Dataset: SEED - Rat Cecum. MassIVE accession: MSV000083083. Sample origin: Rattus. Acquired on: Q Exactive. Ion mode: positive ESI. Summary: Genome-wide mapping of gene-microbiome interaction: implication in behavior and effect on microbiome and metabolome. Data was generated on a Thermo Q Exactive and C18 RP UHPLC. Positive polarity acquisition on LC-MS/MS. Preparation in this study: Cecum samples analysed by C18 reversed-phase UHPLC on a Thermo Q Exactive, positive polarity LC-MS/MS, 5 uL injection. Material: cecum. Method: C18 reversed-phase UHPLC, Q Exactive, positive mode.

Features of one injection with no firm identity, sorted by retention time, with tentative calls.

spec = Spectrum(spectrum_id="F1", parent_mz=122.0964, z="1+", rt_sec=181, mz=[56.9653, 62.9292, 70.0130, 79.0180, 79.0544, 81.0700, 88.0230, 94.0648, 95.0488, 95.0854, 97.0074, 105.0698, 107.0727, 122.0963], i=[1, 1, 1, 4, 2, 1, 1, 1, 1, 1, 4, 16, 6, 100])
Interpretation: C8H12N+; most likely C8H11N as [M+H]+. No structure assigned.
Possible structures for C8H11N [M+H]+ (probability): 15% Phenethylamine, NCCc1ccccc1 | 6% 2,6-Xylidine, Cc1cccc(C)c1N | 79% other
Peaks: 79.0544 C6H7+ (C2H5N lost) | 81.0700 C6H9+ (C2H3N lost) | 94.0648 C6H8N+ (C2H4 lost) | 95.0854 C7H11+ (HCN lost) | 105.0698 C8H9+ (NH3 lost) | 107.0727 C7H9N+• | 122.0963 C8H12N+ precursor

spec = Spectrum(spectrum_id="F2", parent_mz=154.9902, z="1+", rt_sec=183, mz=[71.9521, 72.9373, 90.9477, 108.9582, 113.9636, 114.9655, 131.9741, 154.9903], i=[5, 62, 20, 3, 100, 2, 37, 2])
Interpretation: Likely inorganic or metal-containing ion.

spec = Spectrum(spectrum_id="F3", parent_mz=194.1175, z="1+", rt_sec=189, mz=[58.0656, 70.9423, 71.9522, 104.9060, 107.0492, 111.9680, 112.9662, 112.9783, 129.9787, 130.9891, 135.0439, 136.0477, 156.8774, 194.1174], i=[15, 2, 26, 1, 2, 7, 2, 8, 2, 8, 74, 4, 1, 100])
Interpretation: C11H16NO2+; most likely C11H16NO2 as [M]+. No structure assigned.
Possible structures for C11H16NO2 [M]+ (probability): 48% (4-carboxyphenyl)methyl-trimethylazanium, C[N+](C)(C)Cc1ccc(C(=O)O)cc1 | 3% (3-carboxyphenyl)methyl-trimethylazanium, C[N+](C)(C)Cc1cccc(C(=O)O)c1 | 49% other
Peaks: 58.0656 C3H8N+ | 135.0439 C8H7O2+ (C3H9N lost) | 194.1174 C11H16NO2+ precursor

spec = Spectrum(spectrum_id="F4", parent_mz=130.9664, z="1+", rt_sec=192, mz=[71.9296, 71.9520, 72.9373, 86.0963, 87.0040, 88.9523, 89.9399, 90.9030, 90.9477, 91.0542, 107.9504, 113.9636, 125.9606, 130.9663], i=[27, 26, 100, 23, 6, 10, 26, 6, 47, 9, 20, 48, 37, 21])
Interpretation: Likely inorganic or metal-containing ion.

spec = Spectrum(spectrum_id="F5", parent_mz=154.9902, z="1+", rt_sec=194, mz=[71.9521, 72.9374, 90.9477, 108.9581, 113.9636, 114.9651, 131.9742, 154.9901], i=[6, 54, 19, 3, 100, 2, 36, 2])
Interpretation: Likely inorganic or metal-containing ion.

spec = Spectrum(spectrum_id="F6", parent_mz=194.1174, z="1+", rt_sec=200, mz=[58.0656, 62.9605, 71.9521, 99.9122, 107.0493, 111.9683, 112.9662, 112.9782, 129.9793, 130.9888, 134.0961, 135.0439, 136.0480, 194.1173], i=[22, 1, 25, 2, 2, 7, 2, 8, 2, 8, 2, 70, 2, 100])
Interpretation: C11H16NO2+; most likely C11H16NO2 as [M]+. No structure assigned.
Possible structures for C11H16NO2 [M]+ (probability): 48% (4-carboxyphenyl)methyl-trimethylazanium, C[N+](C)(C)Cc1ccc(C(=O)O)cc1 | 3% (3-carboxyphenyl)methyl-trimethylazanium, C[N+](C)(C)Cc1cccc(C(=O)O)c1 | 49% other
Peaks: 58.0656 C3H8N+ | 135.0439 C8H7O2+ (C3H9N lost) | 194.1173 C11H16NO2+ precursor

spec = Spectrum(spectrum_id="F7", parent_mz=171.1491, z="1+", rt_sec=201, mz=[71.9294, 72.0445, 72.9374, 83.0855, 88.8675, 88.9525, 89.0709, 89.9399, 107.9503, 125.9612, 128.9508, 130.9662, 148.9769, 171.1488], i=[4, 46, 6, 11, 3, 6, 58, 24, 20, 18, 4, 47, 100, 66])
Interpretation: Tentative composition C9H19N2O+. Some main peaks are unassigned, so the spectrum may be mixed.

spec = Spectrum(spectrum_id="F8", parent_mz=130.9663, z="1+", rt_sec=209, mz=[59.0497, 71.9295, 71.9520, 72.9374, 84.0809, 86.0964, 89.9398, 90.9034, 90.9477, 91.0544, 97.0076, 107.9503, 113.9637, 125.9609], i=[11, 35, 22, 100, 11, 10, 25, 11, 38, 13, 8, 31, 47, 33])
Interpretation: Likely inorganic or metal-containing ion.

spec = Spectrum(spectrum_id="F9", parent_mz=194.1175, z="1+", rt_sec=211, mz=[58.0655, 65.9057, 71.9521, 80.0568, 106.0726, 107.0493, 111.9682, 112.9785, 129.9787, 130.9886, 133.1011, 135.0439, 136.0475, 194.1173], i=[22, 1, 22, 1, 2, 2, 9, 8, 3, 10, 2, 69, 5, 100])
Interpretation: C11H16NO2+; most likely C11H16NO2 as [M]+. No structure assigned.
Possible structures for C11H16NO2 [M]+ (probability): 48% (4-carboxyphenyl)methyl-trimethylazanium, C[N+](C)(C)Cc1ccc(C(=O)O)cc1 | 3% (3-carboxyphenyl)methyl-trimethylazanium, C[N+](C)(C)Cc1cccc(C(=O)O)c1 | 49% other
Peaks: 58.0655 C3H8N+ | 135.0439 C8H7O2+ (C3H9N lost) | 194.1173 C11H16NO2+ precursor

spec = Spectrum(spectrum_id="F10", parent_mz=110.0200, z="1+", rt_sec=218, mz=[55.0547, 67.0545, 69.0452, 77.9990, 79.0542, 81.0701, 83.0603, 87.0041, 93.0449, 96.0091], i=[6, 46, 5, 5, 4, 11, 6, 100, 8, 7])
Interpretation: Reads as magnesium adduct ion (MgC2H4N3O+). This scan alone may not settle the call.

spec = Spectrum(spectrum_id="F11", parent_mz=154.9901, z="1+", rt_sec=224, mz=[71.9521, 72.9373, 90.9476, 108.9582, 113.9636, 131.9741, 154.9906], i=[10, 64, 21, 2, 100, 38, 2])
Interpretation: Likely inorganic or metal-containing ion.

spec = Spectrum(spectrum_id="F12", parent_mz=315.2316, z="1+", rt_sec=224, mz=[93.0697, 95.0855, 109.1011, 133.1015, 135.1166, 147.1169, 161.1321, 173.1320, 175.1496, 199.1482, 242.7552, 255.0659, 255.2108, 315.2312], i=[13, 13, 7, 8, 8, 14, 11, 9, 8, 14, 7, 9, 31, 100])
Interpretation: [M+H-H2O]+ of C21H32O3; best candidate, uncertain: Dihydrotestosterone acetate, CC(=O)OC1CCC2C3CCC4CC(=O)CCC4(C)C3CCC12C. Class: Steroids and steroid derivatives.
Possible structures (probability): 53% Dihydrotestosterone acetate, CC(=O)OC1CCC2C3CCC4CC(=O)CCC4(C)C3CCC12C as [M+H-H2O]+ | 10% Epiandrosterone acetate, CC(=O)OC1CCC2(C)C(CCC3C4CCC(=O)C4(C)CCC32)C1 as [M+H-H2O]+ | 5% androsta-5,16-dien-3-yl acetate, CC(=O)OC1CCC2(C)C(=CCC3C4CC=CC4(C)CCC32)C1 as [M+H]+ | 32% other
Peaks: 93.0697 C7H9+ | 95.0855 C7H11+ | 109.1011 C8H13+ | 133.1015 C10H13+ | 135.1166 C10H15+ | 147.1169 C11H15+ | 161.1321 C12H17+ | 173.1320 C13H17+ | 199.1482 C15H19+ | 255.2108 C19H27+ (C2H4O2 lost) | 315.2312 C21H31O2+ precursor

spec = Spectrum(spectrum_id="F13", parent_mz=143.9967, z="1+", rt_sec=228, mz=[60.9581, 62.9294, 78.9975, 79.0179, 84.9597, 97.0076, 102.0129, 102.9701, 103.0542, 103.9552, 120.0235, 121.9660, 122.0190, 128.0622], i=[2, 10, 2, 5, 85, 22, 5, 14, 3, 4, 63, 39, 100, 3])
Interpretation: Likely inorganic or metal-containing ion. This scan alone may not settle the call.

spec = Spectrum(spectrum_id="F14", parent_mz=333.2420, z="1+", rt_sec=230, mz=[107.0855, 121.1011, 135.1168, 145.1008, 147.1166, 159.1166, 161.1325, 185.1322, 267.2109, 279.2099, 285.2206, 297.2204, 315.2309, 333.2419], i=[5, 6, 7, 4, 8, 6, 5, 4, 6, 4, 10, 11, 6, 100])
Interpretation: Tentatively Alfaxalone, CC(=O)C1CCC2C3CCC4CC(O)CCC4(C)C3C(=O)CC12C or a related isomer (C21H32O3, [M+H]+). Class: Steroids and steroid derivatives.
Possible structures for C21H32O3 [M+H]+ (probability): 47% Alfaxalone, CC(=O)C1CCC2C3CCC4CC(O)CCC4(C)C3C(=O)CC12C | 6% CC(=O)C1CCC2C3CCC4CC(O)CCC4(C)C3C3OC3C12C | 47% other
Peaks: 107.0855 C8H11+ | 121.1011 C9H13+ | 135.1168 C10H15+ | 145.1008 C11H13+ | 147.1166 C11H15+ | 159.1166 C12H15+ | 161.1325 C12H17+ | 185.1322 C14H17+ | 267.2109 C20H27+ (CH6O3 lost) | 279.2099 C21H27+ (3 H2O lost) | 285.2206 C20H29O+ (CH4O2 lost) | 297.2204 C21H29O+ (2 H2O lost) | 315.2309 C21H31O2+ (H2O lost) | 333.2419 C21H33O3+ precursor

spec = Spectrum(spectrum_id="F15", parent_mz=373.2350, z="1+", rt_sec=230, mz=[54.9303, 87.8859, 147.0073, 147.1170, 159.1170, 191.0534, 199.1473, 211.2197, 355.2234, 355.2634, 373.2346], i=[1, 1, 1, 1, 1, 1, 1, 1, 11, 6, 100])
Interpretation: Ion formula C21H34NaO4+; adduct and structure open. This scan alone may not settle the call.
Possible structures for C21H34O4 [M+Na]+ (probability): 9% CCCCCC(C)(O)C=CC1CCC(=O)C1CC=CCCCC(=O)O | 3% CCCCCC(C)(O)C=CC1C(O)=CC(O)C1CC=CCCCC=O | 88% other
Peaks: 147.1170 C11H15+ | 159.1170 C12H15+ | 199.1473 C15H19+ | 355.2234 C21H32NaO3+ (H2O lost) | 373.2346 C21H34NaO4+ precursor
